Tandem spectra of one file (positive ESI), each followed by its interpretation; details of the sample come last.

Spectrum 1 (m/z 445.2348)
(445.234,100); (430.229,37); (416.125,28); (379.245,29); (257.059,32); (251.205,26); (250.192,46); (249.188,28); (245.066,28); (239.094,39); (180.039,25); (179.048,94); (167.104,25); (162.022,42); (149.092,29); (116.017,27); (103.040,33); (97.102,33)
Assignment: Best ion formula, uncertain: C21H37N2O6S+. This scan alone may not settle the call. Estimated probability 0.72. RT 3.7 min.
Peak formulas, by exact mass: 445.234 = precursor; 257.059 = C10H13N2O4S+; 249.188 = C13H29O2S+; 167.104 = C5H15N2O4+; 162.022 = C5H8NO3S+; 149.092 = C5H13N2O3+; 116.017 = C4H6NOS+; 103.040 = C4H7O3+; 97.102 = C7H13+

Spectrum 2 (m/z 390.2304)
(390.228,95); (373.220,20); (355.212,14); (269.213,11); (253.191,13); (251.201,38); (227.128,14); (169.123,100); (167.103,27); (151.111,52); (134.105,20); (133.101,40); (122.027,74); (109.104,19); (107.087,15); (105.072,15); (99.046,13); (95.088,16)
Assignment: C19H36NO5S+; most likely C19H35NO5S as [M+H]+. No structure assigned. This scan alone may not settle the call. Estimated probability 0.86. RT 3.9 min.
Peak formulas, by exact mass: 390.228 = precursor; 269.213 = C16H29O3+; 251.201 = C16H27O2+; 227.128 = C12H19O4+; 169.123 = C10H17O2+; 151.111 = C10H15O+; 133.101 = C10H13+; 122.027 = C3H8NO2S+; 107.087 = C8H11+; 105.072 = C5H13S+

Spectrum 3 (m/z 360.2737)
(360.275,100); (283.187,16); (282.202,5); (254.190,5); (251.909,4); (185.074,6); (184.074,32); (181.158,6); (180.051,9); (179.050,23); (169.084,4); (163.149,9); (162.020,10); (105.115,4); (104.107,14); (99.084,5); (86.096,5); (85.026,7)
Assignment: Fragments with one fitting formula: 163.149 C12H19+, 105.115 C3H13N4+, 104.107 C5H14NO+, 86.096 C5H12N+. Commonly read as 104.107 (choline), though other structures fit. RT 3.8 min.

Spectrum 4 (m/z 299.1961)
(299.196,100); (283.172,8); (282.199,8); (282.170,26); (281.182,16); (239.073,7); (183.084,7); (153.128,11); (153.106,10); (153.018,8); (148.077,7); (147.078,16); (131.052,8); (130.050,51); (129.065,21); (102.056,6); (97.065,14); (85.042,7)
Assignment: C15H27N2O4+; most likely C15H26N2O4 as [M+H]+. No structure assigned. Likely class: Carboxylic acids and derivatives. Estimated probability 0.88. RT 3.9 min.
Peak formulas, by exact mass: 299.196 = precursor; 282.170 = C15H24NO4+; 153.128 = C10H17O+; 153.018 = C7H5O4+; 148.077 = C9H10NO+; 147.078 = C5H11N2O3+; 130.050 = C5H8NO3+; 129.065 = C5H9N2O2+; 102.056 = C4H8NO2+; 97.065 = C6H9O+

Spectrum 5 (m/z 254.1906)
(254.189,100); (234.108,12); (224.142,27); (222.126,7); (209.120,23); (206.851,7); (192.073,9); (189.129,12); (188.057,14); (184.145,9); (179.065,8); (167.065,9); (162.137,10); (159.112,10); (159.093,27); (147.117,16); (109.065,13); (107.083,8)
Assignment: Best ion formula, uncertain: C18H24N+. This scan alone may not settle the call. RT 3.8 min.

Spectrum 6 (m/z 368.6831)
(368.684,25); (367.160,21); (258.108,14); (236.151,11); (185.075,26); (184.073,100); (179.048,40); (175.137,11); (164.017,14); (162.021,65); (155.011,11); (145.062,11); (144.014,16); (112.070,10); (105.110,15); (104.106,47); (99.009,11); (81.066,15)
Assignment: Fragments with one fitting formula: 104.106 C5H14NO+, 99.009 C4H3O3+. Commonly read as 104.106 (choline), though other structures fit. RT 3.8 min.

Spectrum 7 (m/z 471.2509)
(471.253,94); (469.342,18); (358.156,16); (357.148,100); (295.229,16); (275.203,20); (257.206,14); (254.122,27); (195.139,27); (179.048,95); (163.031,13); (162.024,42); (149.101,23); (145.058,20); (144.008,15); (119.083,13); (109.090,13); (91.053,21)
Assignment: Candidate ion formulas, none certain: C23H39N2O6S+ (score 0.16, explains 87%). RT 4.0 min.

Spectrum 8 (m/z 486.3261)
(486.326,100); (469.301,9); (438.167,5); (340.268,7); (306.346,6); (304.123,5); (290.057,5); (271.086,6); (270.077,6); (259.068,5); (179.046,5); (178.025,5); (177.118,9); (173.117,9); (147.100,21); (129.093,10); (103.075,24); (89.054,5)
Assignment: Precursor loses NH3 to 469.301, C6H10O4 to 340.268. RT 3.7 min.

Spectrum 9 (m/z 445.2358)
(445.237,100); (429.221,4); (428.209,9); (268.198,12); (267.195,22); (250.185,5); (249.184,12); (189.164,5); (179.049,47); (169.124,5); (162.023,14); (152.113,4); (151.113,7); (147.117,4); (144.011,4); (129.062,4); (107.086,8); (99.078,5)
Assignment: C21H37N2O6S+; most likely C21H36N2O6S as [M+H]+. No structure assigned. This scan alone may not settle the call. Estimated probability 0.73. RT 3.9 min.
Peak formulas, by exact mass: 445.237 = precursor; 428.209 = C21H34NO6S+; 267.195 = C16H27O3+; 189.164 = C14H21+; 169.124 = C10H17O2+; 162.023 = C5H8NO3S+; 151.113 = C10H15O+; 147.117 = C11H15+; 144.011 = C5H6NO2S+; 107.086 = C8H11+

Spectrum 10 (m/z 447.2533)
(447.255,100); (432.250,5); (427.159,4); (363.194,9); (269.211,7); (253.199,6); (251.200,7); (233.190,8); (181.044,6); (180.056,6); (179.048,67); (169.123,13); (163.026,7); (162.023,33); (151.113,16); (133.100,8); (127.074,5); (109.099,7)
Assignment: C21H39N2O6S+; most likely C21H38N2O6S as [M+H]+. No structure assigned. Likely class: Carboxylic acids and derivatives. This scan alone may not settle the call. Estimated probability 0.87. RT 3.9 min.
Peak formulas, by exact mass: 447.255 = precursor; 363.194 = C16H31N2O5S+; 269.211 = C16H29O3+; 253.199 = C16H29S+; 251.200 = C16H27O2+; 233.190 = C16H25O+; 169.123 = C10H17O2+; 162.023 = C5H8NO3S+; 151.113 = C10H15O+; 133.100 = C10H13+; 127.074 = C7H11O2+

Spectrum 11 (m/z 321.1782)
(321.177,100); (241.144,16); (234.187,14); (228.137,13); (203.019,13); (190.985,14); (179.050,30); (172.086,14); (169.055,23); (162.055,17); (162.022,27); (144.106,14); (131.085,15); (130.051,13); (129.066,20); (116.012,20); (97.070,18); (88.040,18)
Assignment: Best ion formula, uncertain: C15H26N2NaO4+. This ion alone may not settle the call. Estimated probability 0.80. RT 3.9 min.
Peak formulas, by exact mass: 321.177 = precursor; 234.187 = C15H24NO+; 162.055 = C9H8NO2+; 130.051 = C5H8NO3+; 88.040 = C3H6NO2+

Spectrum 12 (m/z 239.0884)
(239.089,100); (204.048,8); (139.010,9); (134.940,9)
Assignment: Best ion formula, uncertain: C10H16NaO5+. This ion alone may not settle the call. RT 3.8 min.

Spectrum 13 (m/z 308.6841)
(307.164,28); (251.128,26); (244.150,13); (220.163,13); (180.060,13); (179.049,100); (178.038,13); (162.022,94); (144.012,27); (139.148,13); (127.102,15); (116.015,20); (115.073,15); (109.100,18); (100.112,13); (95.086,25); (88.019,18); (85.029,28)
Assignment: Fragments with one fitting formula: 100.112 C6H14N+. RT 3.6 min.

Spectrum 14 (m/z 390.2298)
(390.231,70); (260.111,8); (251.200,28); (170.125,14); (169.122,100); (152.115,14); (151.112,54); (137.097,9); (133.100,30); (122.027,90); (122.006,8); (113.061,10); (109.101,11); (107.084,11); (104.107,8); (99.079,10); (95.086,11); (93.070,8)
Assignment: C19H36NO5S+; most likely C19H35NO5S as [M+H]+. No structure assigned. This scan alone may not settle the call. Estimated probability 0.85. RT 4.0 min.
Peak formulas, by exact mass: 390.231 = precursor; 251.200 = C16H27O2+; 169.122 = C10H17O2+; 151.112 = C10H15O+; 137.097 = C9H13O+; 133.100 = C10H13+; 122.027 = C3H8NO2S+; 122.006 = C6H4NS+; 113.061 = C6H9O2+; 109.101 = C8H13+; 107.084 = C8H11+; 104.107 = C5H14NO+; 99.079 = C6H11O+; 95.086 = C7H11+; 93.070 = C7H9+

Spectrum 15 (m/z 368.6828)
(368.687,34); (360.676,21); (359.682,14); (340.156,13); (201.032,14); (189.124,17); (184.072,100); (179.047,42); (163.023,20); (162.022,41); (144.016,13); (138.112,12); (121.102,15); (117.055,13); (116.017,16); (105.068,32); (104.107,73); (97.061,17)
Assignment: Fragments with one fitting formula: 121.102 C9H13+, 104.107 C5H14NO+. Commonly read as 104.107 (choline), though other structures fit. RT 3.8 min.

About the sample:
Sample origin: Homo sapiens
Instrument: maXis
Sample metadata: method: reverse phase C18, positive ESI, Maxis Impact II; material: skin swab, armpit; clinical group: healthy; time: Week 7
Data set: Lululemon clothes study
MassIVE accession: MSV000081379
